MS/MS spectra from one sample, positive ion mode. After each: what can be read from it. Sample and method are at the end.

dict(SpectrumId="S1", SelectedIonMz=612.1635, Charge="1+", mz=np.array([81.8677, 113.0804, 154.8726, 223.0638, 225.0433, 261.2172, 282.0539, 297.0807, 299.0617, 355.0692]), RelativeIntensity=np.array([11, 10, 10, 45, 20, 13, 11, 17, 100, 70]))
Reads as siloxane background ion. tR 365 s. Energy setting: 25.

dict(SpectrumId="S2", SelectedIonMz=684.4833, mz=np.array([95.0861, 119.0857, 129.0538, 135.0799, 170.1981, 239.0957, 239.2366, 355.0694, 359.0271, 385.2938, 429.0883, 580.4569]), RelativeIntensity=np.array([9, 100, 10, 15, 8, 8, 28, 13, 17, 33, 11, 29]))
Fragments with one fitting formula: 119.0857 C9H11+, 95.0861 C7H11+. No formula scored well. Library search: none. tR 365 s. Energy setting: 25.

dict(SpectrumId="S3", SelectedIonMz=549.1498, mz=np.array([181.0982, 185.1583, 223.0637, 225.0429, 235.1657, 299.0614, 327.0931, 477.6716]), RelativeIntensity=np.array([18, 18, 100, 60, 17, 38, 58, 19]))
Reads as siloxane background ion. tR 366 s. Energy setting: 25.

dict(SpectrumId="S4", SelectedIonMz=338.3415, Charge="1+", mz=np.array([81.0705, 83.0862, 88.1127, 95.0861, 97.1017, 109.1015, 111.1174, 114.0917, 123.1167, 135.1169, 149.1324, 303.3051, 321.3152, 338.3420]), RelativeIntensity=np.array([19, 29, 82, 22, 28, 15, 21, 17, 12, 17, 15, 29, 29, 100]), label=["C6H9+", "C6H11+", "C5H14N+", "C7H11+", "C7H13+", "C8H13+", "C8H15+", "C6H12NO+", "C9H15+", "C10H15+", "C11H17+", "C22H39+", "", "precursor"])
C22H44NO+; most likely C22H43NO as [M+H]+. No structure assigned. tR 367 s. Energy setting: 25.

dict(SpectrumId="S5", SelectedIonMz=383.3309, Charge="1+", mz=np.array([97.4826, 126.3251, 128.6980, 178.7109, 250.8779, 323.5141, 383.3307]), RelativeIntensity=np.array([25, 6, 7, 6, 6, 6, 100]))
Ion formula probably C27H43O+. This scan alone may not settle the call. tR 367 s. Energy setting: 25.

dict(SpectrumId="S6", SelectedIonMz=792.5751, Charge="1+", mz=np.array([97.4795, 97.4855, 184.0735, 566.1172, 635.1198]), RelativeIntensity=np.array([9, 8, 100, 4, 4]), label=["", "", "C5H15NO4P+", "", ""])
Likely the lipid PC 34:1;O2 (C42H82NO10P, [M+H]+). tR 368 s. Energy setting: 25.

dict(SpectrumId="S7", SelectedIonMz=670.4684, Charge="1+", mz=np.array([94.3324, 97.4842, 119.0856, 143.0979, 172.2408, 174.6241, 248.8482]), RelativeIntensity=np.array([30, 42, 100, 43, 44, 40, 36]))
Ion formula probably C40H64NO7+. Some main peaks are unassigned, so the spectrum may be mixed. tR 369 s. Energy setting: 25.

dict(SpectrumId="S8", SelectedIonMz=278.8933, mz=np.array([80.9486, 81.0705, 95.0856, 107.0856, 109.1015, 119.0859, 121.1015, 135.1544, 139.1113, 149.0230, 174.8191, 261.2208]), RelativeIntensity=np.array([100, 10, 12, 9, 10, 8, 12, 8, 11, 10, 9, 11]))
No formula scored well. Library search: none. The spectrum may be mixed. tR 369 s. Energy setting: 25.

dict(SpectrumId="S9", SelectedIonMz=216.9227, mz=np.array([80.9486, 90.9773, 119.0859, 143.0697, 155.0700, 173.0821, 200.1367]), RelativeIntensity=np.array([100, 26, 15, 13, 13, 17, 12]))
Likely salt cluster ion: C2H2O4ClNa4+. tR 372 s. Energy setting: 25.

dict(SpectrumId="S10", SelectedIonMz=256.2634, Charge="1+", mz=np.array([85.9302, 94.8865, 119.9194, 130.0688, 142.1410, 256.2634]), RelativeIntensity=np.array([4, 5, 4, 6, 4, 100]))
Ion formula probably C16H34NO+. tR 373 s. Energy setting: 25.

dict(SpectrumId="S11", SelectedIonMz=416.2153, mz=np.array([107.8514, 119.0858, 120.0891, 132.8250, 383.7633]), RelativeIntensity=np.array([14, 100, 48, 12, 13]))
Ion formula probably C24H31O6+. The selected precursor is its M+1 isotope peak. tR 373 s. Energy setting: 25.

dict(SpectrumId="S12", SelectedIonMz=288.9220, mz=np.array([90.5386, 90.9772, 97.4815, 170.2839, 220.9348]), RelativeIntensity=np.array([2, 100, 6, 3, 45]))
Reads as inorganic or metal-containing ion. This scan alone may not settle the call. tR 374 s. Energy setting: 25.

dict(SpectrumId="S13", SelectedIonMz=415.2118, mz=np.array([90.9772, 96.5950, 97.4816, 100.3930, 119.0859, 173.3793, 386.7210]), RelativeIntensity=np.array([2, 2, 4, 2, 100, 2, 2]), label=["", "", "", "", "C9H11+", "", ""])
Ion formula probably C24H31O6+. tR 374 s. Energy setting: 25.
Chance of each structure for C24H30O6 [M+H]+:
  Dimethyldibenzylidene sorbitol, Cc1ccc(C2OC3COC(c4ccc(C)c(C)c4)OC3C(C(O)CO)O2)cc1C, p=0.30
  CCc1ccc(C2OC3COC(c4ccc(CC)cc4)OC3C(C(O)CO)O2)cc1, p=0.04
  other, p=0.66

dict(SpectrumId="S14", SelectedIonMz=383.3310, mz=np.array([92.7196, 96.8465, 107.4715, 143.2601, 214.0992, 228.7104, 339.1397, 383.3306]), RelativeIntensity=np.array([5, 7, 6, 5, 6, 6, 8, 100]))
Ion formula probably C27H43O+. This scan alone may not settle the call. tR 375 s. Energy setting: 25.

dict(SpectrumId="S15", SelectedIonMz=774.5654, mz=np.array([87.0480, 117.1585, 124.9999, 184.0734, 216.9099, 281.0738, 555.6492, 774.5646]), RelativeIntensity=np.array([3, 2, 4, 100, 3, 3, 3, 7]), label=["", "", "", "C5H15NO4P+", "", "", "", "precursor"])
C42H81NO9P+; most likely C42H80NO9P as [M+H]+. No structure assigned. Likely class: Glycerophospholipids. tR 376 s. Energy setting: 25.

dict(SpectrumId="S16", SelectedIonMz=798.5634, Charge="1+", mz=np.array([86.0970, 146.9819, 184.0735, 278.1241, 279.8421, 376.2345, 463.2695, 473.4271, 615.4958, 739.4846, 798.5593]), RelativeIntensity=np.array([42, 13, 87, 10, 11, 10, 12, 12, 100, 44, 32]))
Composition C42H82NNaO9P+; not identified further. Another ion of the same compound would help confirm this. tR 376 s. Energy setting: 25.

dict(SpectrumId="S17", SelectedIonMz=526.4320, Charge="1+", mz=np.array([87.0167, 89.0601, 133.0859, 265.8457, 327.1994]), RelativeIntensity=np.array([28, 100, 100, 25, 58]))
Ion formula probably C27H60NO8+. tR 376 s. Energy setting: 25.
Chance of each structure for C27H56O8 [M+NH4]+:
  CCCCCCCCCCCCCOCCOCCOCCOCCOCCOCCOCCO, p=0.12
  other, p=0.88

dict(SpectrumId="S18", SelectedIonMz=792.5759, Charge="1+", mz=np.array([86.0970, 162.0903, 184.0734, 315.1376, 580.4446, 580.5295]), RelativeIntensity=np.array([6, 3, 100, 3, 6, 7]), label=["C5H12N+", "", "C5H15NO4P+", "", "", ""])
Likely the lipid PC 34:1;O2 (C42H82NO10P, [M+H]+). tR 376 s. Energy setting: 25.

dict(SpectrumId="S19", SelectedIonMz=570.4582, Charge="1+", mz=np.array([89.0604, 108.0525, 133.0860, 137.1673]), RelativeIntensity=np.array([100, 29, 95, 33]), label=["C4H9O2+", "", "C6H13O3+", ""])
Ion formula probably C29H64NO9+. tR 378 s. Energy setting: 25.

dict(SpectrumId="S20", SelectedIonMz=776.5809, Charge="1+", mz=np.array([86.0971, 184.0735, 776.5779]), RelativeIntensity=np.array([3, 100, 5]), label=["", "C5H15NO4P+", "precursor"])
Likely the lipid PC 34:1;O (C42H82NO9P, [M+H]+). tR 378 s. Energy setting: 25.

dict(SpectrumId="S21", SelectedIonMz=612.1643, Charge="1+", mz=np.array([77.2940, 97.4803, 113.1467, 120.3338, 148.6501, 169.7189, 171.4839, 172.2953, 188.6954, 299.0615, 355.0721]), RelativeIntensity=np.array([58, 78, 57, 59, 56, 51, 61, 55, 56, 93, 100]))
Reads as siloxane background ion. This scan alone may not settle the call. tR 379 s. Energy setting: 25.

dict(SpectrumId="S22", SelectedIonMz=267.1956, mz=np.array([95.0862, 97.1020, 137.0612, 137.1325, 249.1848, 267.1960]), RelativeIntensity=np.array([64, 66, 52, 56, 73, 100]), label=["C7H11+", "C7H13+", "C8H9O2+", "C10H17+", "", "precursor"])
Composition C16H27O3+; not identified further. tR 379 s. Energy setting: 25.
Chance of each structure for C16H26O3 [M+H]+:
  3-[(E)-dodec-2-enyl]oxolane-2,5-dione, CCCCCCCCCC=CCC1CC(=O)OC1=O, p=0.12
  3-[(E,6R)-dodec-7-en-6-yl]oxolane-2,5-dione, CCCCC=CC(CCCCC)C1CC(=O)OC1=O, p=0.09
  3-[(E)-10-methylundec-1-enyl]oxolane-2,5-dione, CC(C)CCCCCCCC=CC1CC(=O)OC1=O, p=0.09
  3-dodec-1-en-2-yloxolane-2,5-dione, C=C(CCCCCCCCCC)C1CC(=O)OC1=O, p=0.05
  other, p=0.65

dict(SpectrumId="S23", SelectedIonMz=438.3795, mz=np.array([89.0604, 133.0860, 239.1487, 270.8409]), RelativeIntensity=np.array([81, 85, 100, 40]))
Ion formula probably C23H52NO6+. This scan alone may not settle the call. tR 379 s. Energy setting: 25.
Chance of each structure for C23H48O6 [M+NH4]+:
  2-[2-[2-[2-(2-tridecoxyethoxy)ethoxy]ethoxy]ethoxy]ethanol, CCCCCCCCCCCCCOCCOCCOCCOCCOCCO, p=0.10
  other, p=0.90

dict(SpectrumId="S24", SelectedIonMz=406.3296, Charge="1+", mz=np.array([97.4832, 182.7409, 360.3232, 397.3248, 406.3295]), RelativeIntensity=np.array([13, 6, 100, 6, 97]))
Ion formula probably C23H45NNaO3+. This scan alone may not settle the call. tR 380 s. Energy setting: 25.

dict(SpectrumId="S25", SelectedIonMz=818.5925, Charge="1+", mz=np.array([124.9995, 184.0735, 186.1254, 217.8854, 266.8795, 307.8307, 445.6538, 614.5235]), RelativeIntensity=np.array([4, 100, 3, 2, 3, 3, 2, 3]), label=["C2H6O4P+", "C5H15NO4P+", "", "", "", "", "", ""])
Likely the lipid PC 36:2;O2 (C44H84NO10P, [M+H]+). This scan alone may not settle the call. tR 380 s. Energy setting: 25.

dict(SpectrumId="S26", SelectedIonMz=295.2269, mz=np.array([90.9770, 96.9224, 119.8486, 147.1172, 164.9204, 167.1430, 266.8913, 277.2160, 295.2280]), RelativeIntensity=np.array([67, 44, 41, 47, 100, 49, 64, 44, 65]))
Ion formula probably C18H31O3+. This scan alone may not settle the call. Some main peaks are unassigned, so the spectrum may be mixed. The spectrum may be mixed. tR 381 s. Energy setting: 25.

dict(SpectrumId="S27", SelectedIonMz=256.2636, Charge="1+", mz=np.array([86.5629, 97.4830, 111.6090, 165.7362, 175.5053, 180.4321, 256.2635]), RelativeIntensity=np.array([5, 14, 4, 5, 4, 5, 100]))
Ion formula probably C16H34NO+. Another ion of the same compound would help confirm this. tR 381 s. Energy setting: 25.

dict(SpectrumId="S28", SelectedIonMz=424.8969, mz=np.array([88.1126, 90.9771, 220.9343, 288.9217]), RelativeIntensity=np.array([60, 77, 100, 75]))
Reads as inorganic or metal-containing ion. The spectrum may be mixed. tR 381 s. Energy setting: 25.

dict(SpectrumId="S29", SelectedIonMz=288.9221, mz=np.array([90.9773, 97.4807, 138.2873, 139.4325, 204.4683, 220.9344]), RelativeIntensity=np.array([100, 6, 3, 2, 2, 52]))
Reads as inorganic or metal-containing ion. This scan alone may not settle the call. tR 382 s. Energy setting: 25.

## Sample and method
Instrument: Thermo Q Exactive Orbitrap
Method: positive ion mode
Run type: pooled QC
Sample metadata: material: Renal cancer cells (RCC4); sample source: Renal cancer cells (RCC4) Factor Value[Ion
Project: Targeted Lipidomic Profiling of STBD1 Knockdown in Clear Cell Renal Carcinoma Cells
